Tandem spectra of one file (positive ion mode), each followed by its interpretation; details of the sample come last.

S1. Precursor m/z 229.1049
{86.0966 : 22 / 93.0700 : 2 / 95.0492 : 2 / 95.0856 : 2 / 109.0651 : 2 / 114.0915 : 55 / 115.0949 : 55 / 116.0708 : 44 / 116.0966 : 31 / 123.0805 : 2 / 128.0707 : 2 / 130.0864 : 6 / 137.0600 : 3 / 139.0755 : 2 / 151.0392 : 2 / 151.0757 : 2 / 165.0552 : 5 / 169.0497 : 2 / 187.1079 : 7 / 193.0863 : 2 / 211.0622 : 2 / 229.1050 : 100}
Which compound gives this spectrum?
By mass alone: 86.0966 C5H12N+. Often a marker: 86.0966 (leucine or isoleucine immonium); isomers are possible. Retention time: 2.6 min.

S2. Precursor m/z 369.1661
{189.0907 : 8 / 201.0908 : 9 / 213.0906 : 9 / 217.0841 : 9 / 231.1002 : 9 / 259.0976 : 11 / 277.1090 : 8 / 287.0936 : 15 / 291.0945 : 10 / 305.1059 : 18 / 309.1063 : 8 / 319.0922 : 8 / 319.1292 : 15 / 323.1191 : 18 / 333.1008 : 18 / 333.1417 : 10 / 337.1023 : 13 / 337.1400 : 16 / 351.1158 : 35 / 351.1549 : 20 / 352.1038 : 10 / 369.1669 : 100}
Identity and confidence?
Precursor loses H2O to 351.1549, CH4O to 337.1400. Retention time: 2.7 min.

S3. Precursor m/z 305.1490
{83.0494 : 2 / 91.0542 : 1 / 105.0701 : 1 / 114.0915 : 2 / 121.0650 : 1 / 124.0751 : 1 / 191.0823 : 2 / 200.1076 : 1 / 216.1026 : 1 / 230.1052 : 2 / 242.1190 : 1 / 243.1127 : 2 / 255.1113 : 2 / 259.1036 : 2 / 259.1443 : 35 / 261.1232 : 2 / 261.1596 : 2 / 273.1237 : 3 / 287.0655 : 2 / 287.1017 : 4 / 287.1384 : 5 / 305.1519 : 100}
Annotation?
Precursor loses H2O to 287.1384, CH2O2 to 259.1443. Formula candidates: C16H21N2O4+ (score 0.73, explains 74%). If right, neutral C16H20N2O4, [M+H]+. Under C16H21N2O4+: main product ions: 287.1384 C16H19N2O3+, 273.1237 C15H17N2O3+, 261.1596 C15H21N2O2+, 261.1232 C14H17N2O3+, 259.1443 C15H19N2O2+, 243.1127 C14H15N2O2+, 200.1076 C13H14NO+, 191.0823 C10H11N2O2+, 121.0650 C8H9O+, 114.0915 C6H12NO+, 105.0701 C8H9+, 83.0494 C5H7O+. Retention time: 2.6 min.

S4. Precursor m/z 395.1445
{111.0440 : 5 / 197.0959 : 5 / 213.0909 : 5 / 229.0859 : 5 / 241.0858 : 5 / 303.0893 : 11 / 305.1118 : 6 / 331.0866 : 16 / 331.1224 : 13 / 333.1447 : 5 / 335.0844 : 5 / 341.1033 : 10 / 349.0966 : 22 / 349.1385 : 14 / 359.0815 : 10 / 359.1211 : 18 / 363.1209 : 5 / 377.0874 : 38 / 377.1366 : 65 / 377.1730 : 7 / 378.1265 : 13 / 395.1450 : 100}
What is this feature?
Precursor loses CH2O2 to 349.1385. By mass alone: 111.0440 C6H7O2+. Retention time: 1.9 min.

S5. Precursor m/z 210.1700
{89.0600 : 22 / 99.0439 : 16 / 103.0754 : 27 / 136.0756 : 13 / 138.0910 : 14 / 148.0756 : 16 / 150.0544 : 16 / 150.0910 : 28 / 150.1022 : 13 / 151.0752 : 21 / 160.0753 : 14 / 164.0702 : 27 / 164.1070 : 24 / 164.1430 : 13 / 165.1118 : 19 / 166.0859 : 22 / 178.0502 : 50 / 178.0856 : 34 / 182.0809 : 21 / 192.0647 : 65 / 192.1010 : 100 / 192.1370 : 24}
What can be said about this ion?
Precursor loses C2H7N to 165.1118. By mass alone: 150.1022 C8H12N3+. Retention time: 2.1 min.

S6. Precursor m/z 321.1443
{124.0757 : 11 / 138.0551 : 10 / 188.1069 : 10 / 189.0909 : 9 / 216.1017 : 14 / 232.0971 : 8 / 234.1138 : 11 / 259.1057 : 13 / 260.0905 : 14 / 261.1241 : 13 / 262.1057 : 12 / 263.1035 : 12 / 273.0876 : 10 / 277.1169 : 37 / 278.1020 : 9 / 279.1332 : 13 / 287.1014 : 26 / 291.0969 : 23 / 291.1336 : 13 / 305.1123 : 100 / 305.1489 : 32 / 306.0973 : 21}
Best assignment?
Ion formula C16H21N2O5+; adduct and structure open. A better scan would help confirm this. Retention time: 2.2 min.

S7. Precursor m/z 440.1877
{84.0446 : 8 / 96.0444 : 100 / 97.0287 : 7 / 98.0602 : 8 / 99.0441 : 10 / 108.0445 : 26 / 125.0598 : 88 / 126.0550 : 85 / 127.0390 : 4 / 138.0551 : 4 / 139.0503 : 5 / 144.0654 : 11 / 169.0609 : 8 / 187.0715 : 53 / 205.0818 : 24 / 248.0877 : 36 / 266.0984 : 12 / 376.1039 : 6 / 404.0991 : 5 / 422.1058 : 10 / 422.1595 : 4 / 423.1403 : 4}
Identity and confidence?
Ion C16H30N3O11+, likely [M+H]+ of C16H29N3O11; structure open. Retention time: 1.9 min.
Annotated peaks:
- m/z 266.0984 C8H16N3O7+
- m/z 248.0877 C8H14N3O6+
- m/z 205.0818 C7H13N2O5+
- m/z 187.0715 C7H11N2O4+
- m/z 169.0609 C7H9N2O3+
- m/z 144.0654 C6H10NO3+
- m/z 139.0503 C6H7N2O2+
- m/z 138.0551 C7H8NO2+
- m/z 127.0390 C6H7O3+
- m/z 126.0550 C6H8NO2+
- m/z 125.0598 C7H9O2+
- m/z 108.0445 C6H6NO+
- m/z 99.0441 C5H7O2+
- m/z 98.0602 C5H8NO+
- m/z 97.0287 C5H5O2+
- m/z 96.0444 C5H6NO+
- m/z 84.0446 C4H6NO+

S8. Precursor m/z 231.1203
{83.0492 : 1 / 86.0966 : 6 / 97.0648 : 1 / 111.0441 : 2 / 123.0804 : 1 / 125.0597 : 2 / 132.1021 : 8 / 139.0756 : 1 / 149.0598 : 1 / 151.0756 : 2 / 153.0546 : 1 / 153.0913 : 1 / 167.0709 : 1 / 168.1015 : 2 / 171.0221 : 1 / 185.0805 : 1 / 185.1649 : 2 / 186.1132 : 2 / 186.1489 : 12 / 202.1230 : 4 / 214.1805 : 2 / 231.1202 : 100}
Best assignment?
By mass alone: 86.0966 C5H12N+. Often a marker: 86.0966 (leucine or isoleucine immonium); isomers are possible. Retention time: 2.8 min.

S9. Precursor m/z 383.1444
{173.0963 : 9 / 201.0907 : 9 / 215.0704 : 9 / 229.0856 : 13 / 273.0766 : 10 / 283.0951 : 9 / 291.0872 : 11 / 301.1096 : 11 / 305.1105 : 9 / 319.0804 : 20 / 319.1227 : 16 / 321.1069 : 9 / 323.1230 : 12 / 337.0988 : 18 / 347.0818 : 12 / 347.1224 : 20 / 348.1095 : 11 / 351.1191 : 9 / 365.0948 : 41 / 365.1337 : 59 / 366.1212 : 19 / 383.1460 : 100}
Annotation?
Ion formula probably C17H23N2O8+. Retention time: 1.9 min.
Annotated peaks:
- m/z 383.1460 precursor
- m/z 365.1337 C17H21N2O7+ loss of H2O
- m/z 351.1191 C16H19N2O7+ loss of CH4O
- m/z 348.1095 C17H18NO7+ loss of H2O + NH3
- m/z 323.1230 C15H19N2O6+ loss of C2H4O2
- m/z 305.1105 C12H19NO8+•
- m/z 291.0872 C15H15O6+ loss of C2H8N2O2
- m/z 273.0766 C15H13O5+
- m/z 229.0856 C14H13O3+
- m/z 215.0704 C13H11O3+
- m/z 201.0907 C13H13O2+
- m/z 173.0963 C12H13O+

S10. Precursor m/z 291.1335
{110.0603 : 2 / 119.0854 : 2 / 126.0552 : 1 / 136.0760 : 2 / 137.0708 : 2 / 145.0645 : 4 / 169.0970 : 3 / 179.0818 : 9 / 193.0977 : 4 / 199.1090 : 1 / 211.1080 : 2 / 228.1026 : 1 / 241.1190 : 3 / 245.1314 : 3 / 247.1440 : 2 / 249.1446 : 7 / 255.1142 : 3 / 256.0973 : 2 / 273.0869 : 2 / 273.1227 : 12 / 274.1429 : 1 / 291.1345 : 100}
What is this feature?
Ion C15H19N2O4+, likely [M+H]+ of C15H18N2O4; structure open. Retention time: 1.9 min.
Annotated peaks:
- m/z 291.1345 precursor
- m/z 273.1227 C15H17N2O3+ loss of H2O
- m/z 256.0973 C15H14NO3+ loss of H2O + NH3
- m/z 247.1440 C14H19N2O2+ loss of CO2
- m/z 241.1190 C11H17N2O4+ loss of C4H2
- m/z 228.1026 C14H14NO2+ loss of CH5NO2
- m/z 211.1080 C10H15N2O3+ loss of C5H4O
- m/z 193.0977 C10H13N2O2+ loss of C5H6O2
- m/z 179.0818 C9H11N2O2+
- m/z 169.0970 C8H13N2O2+
- m/z 145.0645 C10H9O+
- m/z 137.0708 C7H9N2O+
- m/z 136.0760 C8H10NO+
- m/z 126.0552 C6H8NO2+
- m/z 119.0854 C9H11+
- m/z 110.0603 C6H8NO+

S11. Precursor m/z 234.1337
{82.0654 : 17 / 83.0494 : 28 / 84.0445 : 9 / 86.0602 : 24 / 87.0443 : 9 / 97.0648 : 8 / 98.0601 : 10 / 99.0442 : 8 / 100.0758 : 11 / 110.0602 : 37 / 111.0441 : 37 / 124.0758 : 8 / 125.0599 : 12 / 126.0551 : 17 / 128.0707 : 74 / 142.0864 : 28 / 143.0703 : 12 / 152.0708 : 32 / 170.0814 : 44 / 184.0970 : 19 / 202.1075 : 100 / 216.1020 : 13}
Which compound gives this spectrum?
[M+H]+ of C10H19NO5; a weak lead is N-(4-hydroxy-5,6-dimethoxy-2-methyloxan-3-yl)acetamide, COC1OC(C)C(NC(C)=O)C(O)C1OC or something close to it. Retention time: 2.4 min.
Annotated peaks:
- m/z 202.1075 C9H16NO4+ loss of CH4O
- m/z 184.0970 C9H14NO3+ loss of CH6O2
- m/z 170.0814 C8H12NO3+ loss of C2H8O2
- m/z 152.0708 C8H10NO2+ loss of C2H10O3
- m/z 143.0703 C7H11O3+ loss of C3H9NO2
- m/z 142.0864 C7H12NO2+ loss of C3H8O3
- m/z 128.0707 C6H10NO2+
- m/z 126.0551 C6H8NO2+
- m/z 125.0599 C7H9O2+
- m/z 124.0758 C7H10NO+
- m/z 111.0441 C6H7O2+
- m/z 110.0602 C6H8NO+
- m/z 100.0758 C5H10NO+
- m/z 99.0442 C5H7O2+
- m/z 98.0601 C5H8NO+
- m/z 97.0648 C6H9O+
- m/z 87.0443 C4H7O2+
- m/z 86.0602 C4H8NO+
- m/z 84.0445 C4H6NO+
- m/z 83.0494 C5H7O+
- m/z 82.0654 C5H8N+

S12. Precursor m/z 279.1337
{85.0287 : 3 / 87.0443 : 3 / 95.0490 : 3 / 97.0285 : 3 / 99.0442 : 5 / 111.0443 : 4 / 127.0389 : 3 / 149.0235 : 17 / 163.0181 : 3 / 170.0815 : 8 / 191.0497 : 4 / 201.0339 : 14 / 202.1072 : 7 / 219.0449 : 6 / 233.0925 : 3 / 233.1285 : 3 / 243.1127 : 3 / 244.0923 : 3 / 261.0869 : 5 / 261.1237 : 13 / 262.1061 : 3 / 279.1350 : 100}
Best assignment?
Ion formula probably C14H19N2O4+. A better scan would help confirm this. Retention time: 1.3 min.
Annotated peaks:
- m/z 279.1350 precursor
- m/z 261.1237 C14H17N2O3+ loss of H2O
- m/z 243.1127 C14H15N2O2+ loss of 2 H2O
- m/z 233.1285 C13H17N2O2+ loss of CH2O2
- m/z 233.0925 C12H13N2O3+ loss of C2H6O
- m/z 202.1072 C9H16NO4+ loss of C5H3N
- m/z 170.0815 C8H12NO3+
- m/z 149.0235 C8H5O3+
- m/z 127.0389 C6H7O3+
- m/z 111.0443 C6H7O2+
- m/z 99.0442 C5H7O2+
- m/z 97.0285 C5H5O2+
- m/z 95.0490 C6H7O+
- m/z 87.0443 C4H7O2+
- m/z 85.0287 C4H5O2+

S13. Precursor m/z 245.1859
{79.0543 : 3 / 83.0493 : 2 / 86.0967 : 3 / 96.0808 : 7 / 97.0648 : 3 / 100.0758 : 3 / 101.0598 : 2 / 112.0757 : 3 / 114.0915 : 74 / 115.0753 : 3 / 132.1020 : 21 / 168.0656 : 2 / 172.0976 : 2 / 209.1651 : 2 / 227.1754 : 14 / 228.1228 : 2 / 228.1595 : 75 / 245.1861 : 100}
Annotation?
Likely N-(6-aminohexanoyl)-6-aminohexanoic acid, NCCCCCC(=O)NCCCCCC(=O)O (C12H24N2O3, [M+H]+). Class: Fatty Acyls. Retention time: 2.4 min.
Annotated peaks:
- m/z 245.1861 precursor
- m/z 228.1595 C12H22NO3+ loss of NH3
- m/z 227.1754 C12H23N2O2+ loss of H2O
- m/z 132.1020 C6H14NO2+ from *NCCCCCC(=O)O
- m/z 115.0753 C6H11O2+ from *CCCCCC(=O)O
- m/z 114.0915 C6H12NO+ from *C(=O)CCCCCN
- m/z 112.0757 C6H10NO+
- m/z 100.0758 C5H10NO+
- m/z 96.0808 C6H10N+
- m/z 79.0543 C6H7+
Structure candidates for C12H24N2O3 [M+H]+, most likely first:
- N-(6-aminohexanoyl)-6-aminohexanoic acid, NCCCCCC(=O)NCCCCCC(=O)O, p=74%
- none of these, p=26%

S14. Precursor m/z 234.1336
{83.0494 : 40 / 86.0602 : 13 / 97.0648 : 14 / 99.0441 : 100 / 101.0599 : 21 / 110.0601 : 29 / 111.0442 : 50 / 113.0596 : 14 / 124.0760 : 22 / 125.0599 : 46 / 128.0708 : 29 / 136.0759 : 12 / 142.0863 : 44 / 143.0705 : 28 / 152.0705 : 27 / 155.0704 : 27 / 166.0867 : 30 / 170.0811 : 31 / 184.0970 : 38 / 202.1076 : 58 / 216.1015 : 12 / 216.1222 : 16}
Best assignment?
[M+H]+ of C10H19NO5; a weak lead is N-(4-hydroxy-2,5-dimethoxy-6-methyloxan-3-yl)acetamide, COC1OC(C)C(OC)C(O)C1NC(C)=O or something close to it. Class: Organooxygen compounds. Retention time: 1.5 min.
Annotated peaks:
- m/z 202.1076 C9H16NO4+ loss of CH4O
- m/z 184.0970 C9H14NO3+ loss of CH6O2
- m/z 170.0811 C8H12NO3+ loss of C2H8O2
- m/z 166.0867 C9H12NO2+ loss of CH8O3
- m/z 155.0704 C8H11O3+ loss of C2H9NO2
- m/z 152.0705 C8H10NO2+ loss of C2H10O3
- m/z 143.0705 C7H11O3+ loss of C3H9NO2
- m/z 142.0863 C7H12NO2+ loss of C3H8O3
- m/z 136.0759 C8H10NO+ loss of C2H10O4
- m/z 128.0708 C6H10NO2+
- m/z 125.0599 C7H9O2+
- m/z 124.0760 C7H10NO+
- m/z 113.0596 C6H9O2+
- m/z 111.0442 C6H7O2+
- m/z 110.0601 C6H8NO+
- m/z 101.0599 C5H9O2+
- m/z 99.0441 C5H7O2+
- m/z 97.0648 C6H9O+
- m/z 86.0602 C4H8NO+
- m/z 83.0494 C5H7O+

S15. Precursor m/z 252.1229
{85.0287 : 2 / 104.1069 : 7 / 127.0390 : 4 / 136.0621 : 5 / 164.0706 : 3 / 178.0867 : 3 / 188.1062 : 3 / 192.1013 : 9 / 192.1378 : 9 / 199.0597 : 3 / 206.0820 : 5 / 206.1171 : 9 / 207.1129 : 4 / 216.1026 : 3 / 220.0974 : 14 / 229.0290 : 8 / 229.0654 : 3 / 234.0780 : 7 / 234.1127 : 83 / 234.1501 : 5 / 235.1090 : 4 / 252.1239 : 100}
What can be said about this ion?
Ion C13H18NO4+, likely [M+H]+ of C13H17NO4; structure open. Retention time: 1.3 min.
Annotated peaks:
- m/z 252.1239 precursor
- m/z 234.1127 C13H16NO3+ loss of H2O
- m/z 220.0974 C12H14NO3+ loss of CH4O
- m/z 206.1171 C12H16NO2+ loss of CH2O2
- m/z 206.0820 C11H12NO3+ loss of C2H6O
- m/z 192.1013 C11H14NO2+ loss of C2H4O2
- m/z 127.0390 C6H7O3+
- m/z 104.1069 C5H14NO+

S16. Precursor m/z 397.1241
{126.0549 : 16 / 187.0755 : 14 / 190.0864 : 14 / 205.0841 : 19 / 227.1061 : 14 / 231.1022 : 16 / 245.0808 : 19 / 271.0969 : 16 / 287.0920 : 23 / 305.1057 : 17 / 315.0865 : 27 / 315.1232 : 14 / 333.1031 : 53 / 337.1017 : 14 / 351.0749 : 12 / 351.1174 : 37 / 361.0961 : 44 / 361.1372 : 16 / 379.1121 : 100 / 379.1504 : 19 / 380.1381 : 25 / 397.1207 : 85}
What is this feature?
By mass alone: 126.0549 C6H8NO2+. Retention time: 1.8 min.

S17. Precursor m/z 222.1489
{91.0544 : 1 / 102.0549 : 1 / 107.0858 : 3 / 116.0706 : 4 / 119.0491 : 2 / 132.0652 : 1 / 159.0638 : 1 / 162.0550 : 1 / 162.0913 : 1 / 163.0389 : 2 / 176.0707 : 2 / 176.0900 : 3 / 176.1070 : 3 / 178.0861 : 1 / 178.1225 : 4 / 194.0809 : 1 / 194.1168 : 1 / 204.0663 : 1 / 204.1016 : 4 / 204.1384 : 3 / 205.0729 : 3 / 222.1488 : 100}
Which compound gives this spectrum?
Ion formula probably C13H20NO2+. Retention time: 1.7 min.
Annotated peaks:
- m/z 222.1488 precursor
- m/z 204.1384 C13H18NO+ loss of H2O
- m/z 178.1225 C11H16NO+ loss of C2H4O
- m/z 178.0861 C10H12NO2+ loss of C3H8
- m/z 176.1070 C11H14NO+ loss of C2H6O
- m/z 162.0913 C10H12NO+ loss of C3H8O
- m/z 119.0491 C8H7O+
- m/z 116.0706 C5H10NO2+
- m/z 107.0858 C8H11+
- m/z 102.0549 C4H8NO2+
- m/z 91.0544 C7H7+

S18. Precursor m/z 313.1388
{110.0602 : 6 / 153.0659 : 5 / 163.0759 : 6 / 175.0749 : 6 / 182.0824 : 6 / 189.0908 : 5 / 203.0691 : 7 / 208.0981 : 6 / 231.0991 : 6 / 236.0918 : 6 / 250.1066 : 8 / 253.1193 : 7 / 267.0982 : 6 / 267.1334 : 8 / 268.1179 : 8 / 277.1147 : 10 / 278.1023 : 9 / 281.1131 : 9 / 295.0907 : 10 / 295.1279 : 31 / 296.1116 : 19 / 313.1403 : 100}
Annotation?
Ion formula C14H21N2O6+; adduct and structure open. Retention time: 2.3 min.
Annotated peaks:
- m/z 313.1403 precursor
- m/z 281.1131 C13H17N2O5+ loss of CH4O
- m/z 278.1023 C14H16NO5+ loss of H2O + NH3
- m/z 268.1179 C13H18NO5+ loss of CH3NO
- m/z 267.1334 C13H19N2O4+ loss of CH2O2
- m/z 267.0982 C12H15N2O5+ loss of C2H6O
- m/z 253.1193 C12H17N2O4+ loss of C2H4O2
- m/z 236.0918 C12H14NO4+ loss of C2H7NO2
- m/z 208.0981 C11H14NO3+
- m/z 189.0908 C12H13O2+
- m/z 175.0749 C11H11O2+
- m/z 163.0759 C10H11O2+
- m/z 153.0659 C7H9N2O2+
- m/z 110.0602 C6H8NO+

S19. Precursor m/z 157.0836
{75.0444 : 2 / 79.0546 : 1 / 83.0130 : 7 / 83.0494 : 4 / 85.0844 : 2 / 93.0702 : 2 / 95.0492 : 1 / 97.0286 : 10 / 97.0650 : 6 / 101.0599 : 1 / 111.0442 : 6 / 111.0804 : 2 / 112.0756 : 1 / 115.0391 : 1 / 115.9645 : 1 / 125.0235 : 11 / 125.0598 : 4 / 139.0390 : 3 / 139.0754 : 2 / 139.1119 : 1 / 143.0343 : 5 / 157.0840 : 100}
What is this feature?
By mass alone: 112.0756 C6H10NO+, 111.0442 C6H7O2+, 101.0599 C5H9O2+, 97.0286 C5H5O2+, 83.0494 C5H7O+, 83.0130 C4H3O2+, 75.0444 C3H7O2+. Retention time: 2.3 min.

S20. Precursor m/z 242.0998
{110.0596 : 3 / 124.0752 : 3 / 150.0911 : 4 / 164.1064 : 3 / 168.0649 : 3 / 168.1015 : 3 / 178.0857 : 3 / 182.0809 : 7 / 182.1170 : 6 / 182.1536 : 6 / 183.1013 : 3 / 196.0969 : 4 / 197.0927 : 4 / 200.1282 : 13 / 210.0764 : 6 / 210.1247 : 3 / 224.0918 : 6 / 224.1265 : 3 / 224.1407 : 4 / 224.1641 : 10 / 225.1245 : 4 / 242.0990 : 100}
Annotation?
Unknown. Retention time: 2.8 min.

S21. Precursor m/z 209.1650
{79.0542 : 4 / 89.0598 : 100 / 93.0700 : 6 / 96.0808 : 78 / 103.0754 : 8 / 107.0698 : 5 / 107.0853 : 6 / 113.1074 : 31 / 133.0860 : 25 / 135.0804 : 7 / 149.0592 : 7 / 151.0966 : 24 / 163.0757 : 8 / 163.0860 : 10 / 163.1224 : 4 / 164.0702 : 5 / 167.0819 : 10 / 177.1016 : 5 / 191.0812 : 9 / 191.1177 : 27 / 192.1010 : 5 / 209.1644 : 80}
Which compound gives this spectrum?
Ion formula C12H21N2O+; adduct and structure open. This ion alone may not settle the call. Retention time: 2.5 min.

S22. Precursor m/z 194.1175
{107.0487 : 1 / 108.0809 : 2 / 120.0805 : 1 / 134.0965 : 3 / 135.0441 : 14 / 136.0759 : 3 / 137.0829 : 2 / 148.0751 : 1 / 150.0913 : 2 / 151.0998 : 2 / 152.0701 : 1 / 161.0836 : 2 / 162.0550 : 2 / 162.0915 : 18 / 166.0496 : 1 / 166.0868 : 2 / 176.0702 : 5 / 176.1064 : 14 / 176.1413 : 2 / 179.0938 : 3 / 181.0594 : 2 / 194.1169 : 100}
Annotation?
Ion C11H16NO2+, likely [M+H]+ of C11H15NO2; structure open. Retention time: 2.7 min.
Annotated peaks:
- m/z 194.1169 precursor
- m/z 179.0938 C10H13NO2+•
- m/z 176.1064 C11H14NO+ loss of H2O
- m/z 166.0868 C9H12NO2+ loss of C2H4
- m/z 162.0915 C10H12NO+ loss of CH4O
- m/z 161.0836 C10H11NO+•
- m/z 152.0701 C8H10NO2+ loss of C3H6
- m/z 151.0998 C9H13NO+•
- m/z 150.0913 C9H12NO+ loss of C2H4O
- m/z 148.0751 C9H10NO+ loss of C2H6O
- m/z 136.0759 C8H10NO+ loss of C3H6O
- m/z 135.0441 C8H7O2+ loss of C3H9N
- m/z 134.0965 C9H12N+ loss of C2H4O2
- m/z 120.0805 C8H10N+ loss of C3H6O2
- m/z 108.0809 C7H10N+ loss of C4H6O2
- m/z 107.0487 C7H7O+ loss of C4H9NO

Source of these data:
Source given for the study: environmental samples
Mass spectrometer: Q-Exactive
Preparation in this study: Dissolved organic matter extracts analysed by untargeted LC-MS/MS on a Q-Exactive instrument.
Method: Q-Exactive LC-MS/MS
Material: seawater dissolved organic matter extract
Data set: DOM Scripps Pier - 02162016
